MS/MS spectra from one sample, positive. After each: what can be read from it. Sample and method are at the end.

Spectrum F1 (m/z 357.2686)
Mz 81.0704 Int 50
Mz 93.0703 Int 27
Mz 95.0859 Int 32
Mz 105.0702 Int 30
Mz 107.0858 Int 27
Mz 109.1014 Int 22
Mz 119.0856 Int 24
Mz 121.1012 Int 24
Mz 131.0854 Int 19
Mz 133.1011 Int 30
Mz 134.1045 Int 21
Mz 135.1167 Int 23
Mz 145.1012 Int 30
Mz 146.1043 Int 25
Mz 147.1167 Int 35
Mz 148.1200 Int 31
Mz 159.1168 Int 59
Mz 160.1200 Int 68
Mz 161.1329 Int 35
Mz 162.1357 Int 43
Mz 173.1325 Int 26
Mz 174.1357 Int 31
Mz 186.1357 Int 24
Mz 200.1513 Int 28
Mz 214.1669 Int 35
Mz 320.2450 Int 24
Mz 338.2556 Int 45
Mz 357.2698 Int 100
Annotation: Fragments with one fitting formula: 147.1167 C11H15+, 145.1012 C11H13+, 135.1167 C10H15+, 133.1011 C10H13+, 131.0854 C10H11+, 121.1012 C9H13+, 119.0856 C9H11+, 109.1014 C8H13+, 107.0858 C8H11+, 105.0702 C8H9+, 95.0859 C7H11+, 93.0703 C7H9+, 81.0704 C6H9+. No formula scored well. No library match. Eluted at 4.5 min.

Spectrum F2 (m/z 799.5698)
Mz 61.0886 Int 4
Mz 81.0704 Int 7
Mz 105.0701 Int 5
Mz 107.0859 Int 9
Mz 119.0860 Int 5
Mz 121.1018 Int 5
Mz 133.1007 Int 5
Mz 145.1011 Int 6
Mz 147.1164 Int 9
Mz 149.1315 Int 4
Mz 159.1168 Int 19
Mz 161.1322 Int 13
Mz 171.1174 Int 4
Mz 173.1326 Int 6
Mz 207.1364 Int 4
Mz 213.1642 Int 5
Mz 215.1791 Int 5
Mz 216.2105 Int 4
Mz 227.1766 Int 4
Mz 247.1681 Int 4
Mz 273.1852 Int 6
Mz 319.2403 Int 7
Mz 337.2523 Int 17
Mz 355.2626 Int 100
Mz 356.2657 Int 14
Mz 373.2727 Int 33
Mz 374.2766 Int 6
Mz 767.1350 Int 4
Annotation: Fragments with one fitting formula: 173.1326 C13H17+, 161.1322 C12H17+, 159.1168 C12H15+, 147.1164 C11H15+, 145.1011 C11H13+, 119.0860 C9H11+, 107.0859 C8H11+, 105.0701 C8H9+, 81.0704 C6H9+. No formula scored well. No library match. Eluted at 4.5 min.

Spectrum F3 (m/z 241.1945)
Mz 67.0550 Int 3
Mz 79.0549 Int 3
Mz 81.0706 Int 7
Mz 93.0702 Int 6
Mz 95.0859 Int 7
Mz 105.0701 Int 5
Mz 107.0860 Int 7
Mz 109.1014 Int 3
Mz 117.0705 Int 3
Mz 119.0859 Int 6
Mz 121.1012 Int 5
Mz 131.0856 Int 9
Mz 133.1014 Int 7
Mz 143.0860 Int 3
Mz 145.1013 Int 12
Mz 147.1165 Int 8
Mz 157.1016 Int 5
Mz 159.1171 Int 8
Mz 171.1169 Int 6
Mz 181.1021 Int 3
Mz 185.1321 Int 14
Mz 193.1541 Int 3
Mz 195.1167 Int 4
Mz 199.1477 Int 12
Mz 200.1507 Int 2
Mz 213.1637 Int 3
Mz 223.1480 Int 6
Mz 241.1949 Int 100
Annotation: Likely formula C18H28O2 ([M+H-2H2O]+, ion C18H25+). Eluted at 4.6 min.
Peak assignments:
  m/z 67.0550 C5H7+
  m/z 79.0549 C6H7+
  m/z 81.0706 C6H9+
  m/z 93.0702 C7H9+
  m/z 95.0859 C7H11+
  m/z 105.0701 C8H9+
  m/z 107.0860 C8H11+
  m/z 109.1014 C8H13+
  m/z 117.0705 C9H9+
  m/z 119.0859 C9H11+
  m/z 121.1012 C9H13+
  m/z 131.0856 C10H11+
  m/z 133.1014 C10H13+
  m/z 143.0860 C11H11+
  m/z 145.1013 C11H13+
  m/z 147.1165 C11H15+
  m/z 157.1016 C12H13+
  m/z 159.1171 C12H15+
  m/z 171.1169 C13H15+
  m/z 185.1321 C14H17+
  m/z 199.1477 C15H19+
  m/z 213.1637 C16H21+
  m/z 241.1949 C18H25+ precursor
Structure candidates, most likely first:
  19 norandrosterone, CC12CCC3C4CCC(O)CC4CCC3C1CCC2=O as [M+H-2H2O]+: 0.21
  CC1=C2CCC3C4=C(CCC3C2CC1)CC(O)CC4 as [M+H-H2O]+: 0.08
  CC12CCC3C4=C(CCCC4)CCC3C1CCC2=O as [M+H-H2O]+: 0.03
  not listed: 0.68

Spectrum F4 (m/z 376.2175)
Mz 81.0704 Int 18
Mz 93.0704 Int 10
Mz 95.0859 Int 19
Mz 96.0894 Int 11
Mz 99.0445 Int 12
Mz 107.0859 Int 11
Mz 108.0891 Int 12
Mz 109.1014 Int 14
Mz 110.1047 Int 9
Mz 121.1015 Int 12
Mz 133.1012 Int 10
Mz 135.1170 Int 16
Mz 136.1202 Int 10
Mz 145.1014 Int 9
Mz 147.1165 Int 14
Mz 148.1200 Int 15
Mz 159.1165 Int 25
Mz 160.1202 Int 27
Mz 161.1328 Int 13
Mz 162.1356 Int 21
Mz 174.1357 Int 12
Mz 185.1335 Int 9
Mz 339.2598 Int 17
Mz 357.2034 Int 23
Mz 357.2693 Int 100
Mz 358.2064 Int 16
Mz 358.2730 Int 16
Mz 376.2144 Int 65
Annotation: Mass differences fit H2O to 358.2064. Fragments with one fitting formula: 161.1328 C12H17+, 159.1165 C12H15+, 147.1165 C11H15+, 145.1014 C11H13+, 135.1170 C10H15+, 133.1012 C10H13+, 121.1015 C9H13+, 109.1014 C8H13+, 107.0859 C8H11+, 99.0445 C5H7O2+, 95.0859 C7H11+, 93.0704 C7H9+, 81.0704 C6H9+. No formula scored well. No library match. Eluted at 4.6 min.

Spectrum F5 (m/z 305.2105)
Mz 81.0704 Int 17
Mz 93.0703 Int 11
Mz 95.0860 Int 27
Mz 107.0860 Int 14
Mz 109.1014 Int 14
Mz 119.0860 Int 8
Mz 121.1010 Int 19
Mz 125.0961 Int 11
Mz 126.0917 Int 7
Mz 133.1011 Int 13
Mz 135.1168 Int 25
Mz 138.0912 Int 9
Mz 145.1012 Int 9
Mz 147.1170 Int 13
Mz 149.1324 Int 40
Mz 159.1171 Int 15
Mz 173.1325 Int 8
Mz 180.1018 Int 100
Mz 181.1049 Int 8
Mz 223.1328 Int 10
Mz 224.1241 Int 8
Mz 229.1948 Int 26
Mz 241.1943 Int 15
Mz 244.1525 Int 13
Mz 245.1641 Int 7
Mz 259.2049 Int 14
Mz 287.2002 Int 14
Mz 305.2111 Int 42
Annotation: Ion formula C19H29O3+; adduct and structure open. Eluted at 4.6 min.
Peak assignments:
  m/z 81.0704 C6H9+
  m/z 93.0703 C7H9+
  m/z 95.0860 C7H11+
  m/z 107.0860 C8H11+
  m/z 109.1014 C8H13+
  m/z 119.0860 C9H11+
  m/z 121.1010 C9H13+
  m/z 125.0961 C8H13O+
  m/z 133.1011 C10H13+
  m/z 135.1168 C10H15+
  m/z 145.1012 C11H13+
  m/z 147.1170 C11H15+
  m/z 149.1324 C11H17+
  m/z 159.1171 C12H15+
  m/z 173.1325 C13H17+
  m/z 223.1328 C13H19O3+
  m/z 229.1948 C17H25+
  m/z 241.1943 C18H25+
  m/z 259.2049 C18H27O+
  m/z 287.2002 C19H27O2+
  m/z 305.2111 C19H29O3+ precursor

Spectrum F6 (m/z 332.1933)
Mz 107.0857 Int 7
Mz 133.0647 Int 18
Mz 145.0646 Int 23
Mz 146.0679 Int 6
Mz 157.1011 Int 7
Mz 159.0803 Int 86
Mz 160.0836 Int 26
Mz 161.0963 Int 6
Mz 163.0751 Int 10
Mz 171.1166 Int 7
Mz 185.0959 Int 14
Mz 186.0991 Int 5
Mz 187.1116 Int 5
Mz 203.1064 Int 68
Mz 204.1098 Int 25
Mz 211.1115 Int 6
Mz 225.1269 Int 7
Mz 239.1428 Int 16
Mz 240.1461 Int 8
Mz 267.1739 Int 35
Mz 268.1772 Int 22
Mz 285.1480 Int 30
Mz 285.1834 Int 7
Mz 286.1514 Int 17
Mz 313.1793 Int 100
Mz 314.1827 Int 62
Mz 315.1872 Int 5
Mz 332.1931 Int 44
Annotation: [M+H]+ of C20H26O4; a weak lead is 15-Hydroxy-7-oxodehydroabietic acid, CC(C)(O)c1ccc2c(c1)C(=O)CC1C(C)(C(=O)O)CCCC21C or something close to it. Class: Prenol lipids. The selected precursor is its M+1 isotope peak. Eluted at 4.6 min.

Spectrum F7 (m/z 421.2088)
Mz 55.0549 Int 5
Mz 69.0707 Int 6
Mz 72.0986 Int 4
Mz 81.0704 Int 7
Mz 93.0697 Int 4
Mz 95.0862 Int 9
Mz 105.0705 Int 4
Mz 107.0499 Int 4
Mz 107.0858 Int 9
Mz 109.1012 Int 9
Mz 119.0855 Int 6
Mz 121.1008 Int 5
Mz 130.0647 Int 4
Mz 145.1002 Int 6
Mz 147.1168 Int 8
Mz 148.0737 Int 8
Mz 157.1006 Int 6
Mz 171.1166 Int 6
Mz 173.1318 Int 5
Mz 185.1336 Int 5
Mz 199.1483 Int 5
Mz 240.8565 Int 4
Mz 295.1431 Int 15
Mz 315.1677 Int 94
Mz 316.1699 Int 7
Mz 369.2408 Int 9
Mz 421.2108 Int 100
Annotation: Tentative composition C23H30N2NaO4+. Eluted at 4.6 min.
Peak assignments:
  m/z 55.0549 C4H7+
  m/z 69.0707 C5H9+
  m/z 81.0704 C6H9+
  m/z 93.0697 C7H9+
  m/z 95.0862 C7H11+
  m/z 105.0705 C8H9+
  m/z 107.0499 C7H7O+
  m/z 107.0858 C8H11+
  m/z 109.1012 C8H13+
  m/z 119.0855 C9H11+
  m/z 121.1008 C9H13+
  m/z 130.0647 C9H8N+
  m/z 147.1168 C11H15+
  m/z 148.0737 C7H11NNaO+
  m/z 157.1006 C12H13+
  m/z 171.1166 C13H15+
  m/z 173.1318 C13H17+
  m/z 199.1483 C15H19+
  m/z 315.1677 C16H24N2NaO3+
  m/z 421.2108 C23H30N2NaO4+ precursor

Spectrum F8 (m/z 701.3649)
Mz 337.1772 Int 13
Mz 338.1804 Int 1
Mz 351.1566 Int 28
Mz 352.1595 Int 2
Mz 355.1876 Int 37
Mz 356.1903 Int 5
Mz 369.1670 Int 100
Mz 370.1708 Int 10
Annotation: Tentative composition C40H54NaO9+. Eluted at 4.6 min.
Peak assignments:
  m/z 337.1772 C20H26NaO3+
  m/z 351.1566 C20H24NaO4+
  m/z 355.1876 C20H28NaO4+
  m/z 369.1670 C20H26NaO5+

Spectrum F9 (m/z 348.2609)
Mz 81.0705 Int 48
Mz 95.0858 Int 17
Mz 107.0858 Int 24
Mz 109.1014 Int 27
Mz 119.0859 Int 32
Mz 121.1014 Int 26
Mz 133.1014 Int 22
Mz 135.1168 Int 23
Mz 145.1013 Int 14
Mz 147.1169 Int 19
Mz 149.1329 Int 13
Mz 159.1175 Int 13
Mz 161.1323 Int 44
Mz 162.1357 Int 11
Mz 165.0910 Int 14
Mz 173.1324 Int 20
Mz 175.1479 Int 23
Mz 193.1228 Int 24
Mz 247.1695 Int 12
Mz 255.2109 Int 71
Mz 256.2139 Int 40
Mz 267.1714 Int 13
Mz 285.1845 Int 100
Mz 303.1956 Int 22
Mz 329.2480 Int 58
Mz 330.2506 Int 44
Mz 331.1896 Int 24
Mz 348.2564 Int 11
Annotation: Tentative composition C22H35O3+. The selected precursor is its M+1 isotope peak. Eluted at 4.6 min.

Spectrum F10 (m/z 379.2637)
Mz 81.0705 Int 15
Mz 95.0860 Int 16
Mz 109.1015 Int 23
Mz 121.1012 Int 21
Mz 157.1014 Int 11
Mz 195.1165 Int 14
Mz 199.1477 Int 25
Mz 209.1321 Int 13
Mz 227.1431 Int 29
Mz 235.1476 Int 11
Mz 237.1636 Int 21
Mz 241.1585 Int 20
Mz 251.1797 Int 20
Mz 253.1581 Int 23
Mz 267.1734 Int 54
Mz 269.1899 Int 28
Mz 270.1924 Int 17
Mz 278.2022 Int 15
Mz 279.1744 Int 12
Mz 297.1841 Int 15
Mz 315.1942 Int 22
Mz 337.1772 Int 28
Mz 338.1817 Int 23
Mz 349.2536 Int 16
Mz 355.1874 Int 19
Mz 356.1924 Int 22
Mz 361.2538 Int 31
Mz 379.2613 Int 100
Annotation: Mass differences fit H2O to 361.2538, CH2O to 349.2536. Fragments with one fitting formula: 157.1014 C12H13+, 121.1012 C9H13+, 109.1015 C8H13+, 95.0860 C7H11+, 81.0705 C6H9+. No formula scored well. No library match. Eluted at 4.6 min.

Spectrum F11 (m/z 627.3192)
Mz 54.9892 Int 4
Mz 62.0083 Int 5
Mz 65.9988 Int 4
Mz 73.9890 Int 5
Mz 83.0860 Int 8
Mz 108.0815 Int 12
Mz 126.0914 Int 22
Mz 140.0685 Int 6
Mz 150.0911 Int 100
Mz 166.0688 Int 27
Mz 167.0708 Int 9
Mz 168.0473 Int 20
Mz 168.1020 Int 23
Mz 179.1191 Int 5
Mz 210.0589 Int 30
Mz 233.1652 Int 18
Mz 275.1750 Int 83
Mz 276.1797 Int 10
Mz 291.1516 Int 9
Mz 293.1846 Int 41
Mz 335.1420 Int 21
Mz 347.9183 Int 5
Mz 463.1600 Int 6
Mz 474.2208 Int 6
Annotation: Likely formula C33H46N4O6S ([M+H]+, ion C33H47N4O6S+). Eluted at 4.6 min.
Peak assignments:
  m/z 83.0860 C6H11+
  m/z 108.0815 C7H10N+
  m/z 126.0914 C7H12NO+
  m/z 150.0911 C9H12NO+
  m/z 166.0688 C9H12NS+
  m/z 168.0473 C8H10NOS+
  m/z 168.1020 C9H14NO2+
  m/z 210.0589 C10H12NO2S+
  m/z 233.1652 C14H21N2O+
  m/z 275.1750 C16H23N2O2+
  m/z 335.1420 C17H23N2O3S+

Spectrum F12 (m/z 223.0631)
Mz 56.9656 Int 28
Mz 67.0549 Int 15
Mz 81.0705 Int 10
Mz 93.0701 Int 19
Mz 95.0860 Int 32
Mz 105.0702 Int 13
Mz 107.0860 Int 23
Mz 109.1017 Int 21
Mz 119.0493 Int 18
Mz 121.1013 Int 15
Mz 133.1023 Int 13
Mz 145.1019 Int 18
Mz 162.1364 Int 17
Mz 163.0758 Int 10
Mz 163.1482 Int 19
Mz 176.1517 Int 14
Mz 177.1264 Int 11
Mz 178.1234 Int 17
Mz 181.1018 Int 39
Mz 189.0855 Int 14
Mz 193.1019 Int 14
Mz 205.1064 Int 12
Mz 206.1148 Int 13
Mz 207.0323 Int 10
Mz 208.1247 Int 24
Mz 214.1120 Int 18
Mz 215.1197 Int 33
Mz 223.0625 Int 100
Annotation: Fragments with one fitting formula: 107.0860 C8H11+, 105.0702 C8H9+, 95.0860 C7H11+, 93.0701 C7H9+, 81.0705 C6H9+. No formula scored well. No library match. Eluted at 4.7 min.

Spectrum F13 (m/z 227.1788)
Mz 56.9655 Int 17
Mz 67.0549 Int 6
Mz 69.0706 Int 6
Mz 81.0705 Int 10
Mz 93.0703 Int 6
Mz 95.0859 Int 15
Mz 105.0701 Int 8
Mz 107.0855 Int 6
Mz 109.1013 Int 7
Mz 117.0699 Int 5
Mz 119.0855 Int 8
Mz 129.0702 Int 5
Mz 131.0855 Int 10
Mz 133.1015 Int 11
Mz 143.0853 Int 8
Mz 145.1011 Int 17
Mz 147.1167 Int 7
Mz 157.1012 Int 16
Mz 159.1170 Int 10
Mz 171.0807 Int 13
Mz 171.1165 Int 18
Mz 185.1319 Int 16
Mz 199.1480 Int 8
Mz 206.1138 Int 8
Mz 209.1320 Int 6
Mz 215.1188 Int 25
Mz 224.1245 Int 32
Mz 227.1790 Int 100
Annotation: Tentative composition C17H23+. Eluted at 4.7 min.
Peak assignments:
  m/z 67.0549 C5H7+
  m/z 69.0706 C5H9+
  m/z 81.0705 C6H9+
  m/z 93.0703 C7H9+
  m/z 95.0859 C7H11+
  m/z 105.0701 C8H9+
  m/z 107.0855 C8H11+
  m/z 109.1013 C8H13+
  m/z 117.0699 C9H9+
  m/z 119.0855 C9H11+
  m/z 129.0702 C10H9+
  m/z 131.0855 C10H11+
  m/z 133.1015 C10H13+
  m/z 143.0853 C11H11+
  m/z 145.1011 C11H13+
  m/z 147.1167 C11H15+
  m/z 157.1012 C12H13+
  m/z 159.1170 C12H15+
  m/z 171.1165 C13H15+
  m/z 185.1319 C14H17+
  m/z 199.1480 C15H19+
  m/z 227.1790 C17H23+ precursor

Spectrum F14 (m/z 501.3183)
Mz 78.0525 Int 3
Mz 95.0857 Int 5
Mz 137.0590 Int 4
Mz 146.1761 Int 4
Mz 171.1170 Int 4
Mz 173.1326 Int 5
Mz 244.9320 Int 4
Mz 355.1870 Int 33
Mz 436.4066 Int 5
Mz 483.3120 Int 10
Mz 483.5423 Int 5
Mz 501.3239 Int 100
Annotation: Fragments with one fitting formula: 173.1326 C13H17+, 171.1170 C13H15+, 95.0857 C7H11+. No formula scored well. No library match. Eluted at 4.7 min.

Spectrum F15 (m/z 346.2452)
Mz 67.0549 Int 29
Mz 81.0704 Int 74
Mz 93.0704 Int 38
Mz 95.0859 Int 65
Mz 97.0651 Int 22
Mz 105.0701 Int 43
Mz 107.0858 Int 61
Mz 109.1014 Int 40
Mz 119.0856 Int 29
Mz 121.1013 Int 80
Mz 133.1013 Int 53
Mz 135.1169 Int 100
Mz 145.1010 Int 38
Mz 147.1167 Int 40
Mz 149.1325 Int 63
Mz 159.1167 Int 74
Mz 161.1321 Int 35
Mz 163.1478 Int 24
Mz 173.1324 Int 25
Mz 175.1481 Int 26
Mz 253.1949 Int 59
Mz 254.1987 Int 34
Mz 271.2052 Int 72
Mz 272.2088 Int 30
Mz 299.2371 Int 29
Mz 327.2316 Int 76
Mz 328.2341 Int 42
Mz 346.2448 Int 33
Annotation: Mass differences fit H2O to 328.2341. Fragments with one fitting formula: 163.1478 C12H19+, 161.1321 C12H17+, 149.1325 C11H17+, 147.1167 C11H15+, 145.1010 C11H13+, 135.1169 C10H15+, 133.1013 C10H13+, 121.1013 C9H13+, 119.0856 C9H11+, 109.1014 C8H13+, 107.0858 C8H11+, 105.0701 C8H9+, 97.0651 C6H9O+, 95.0859 C7H11+, 93.0704 C7H9+, 81.0704 C6H9+. No formula scored well. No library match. Eluted at 4.7 min.

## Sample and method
Organism: Rattus norvegicus
Instrument: Q Exactive
Material: feces
Time: time point 2
Method: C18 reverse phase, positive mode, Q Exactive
Extract: methanol-water methanol-water (1:1)
Treatment: prebiotic diet (GOS and polydextrose)
Strain: Sprague Dawley
Latitude and longitude as deposited: 42.06 N, 87.67 W
Title: ONR Primary - Stool and Plasma
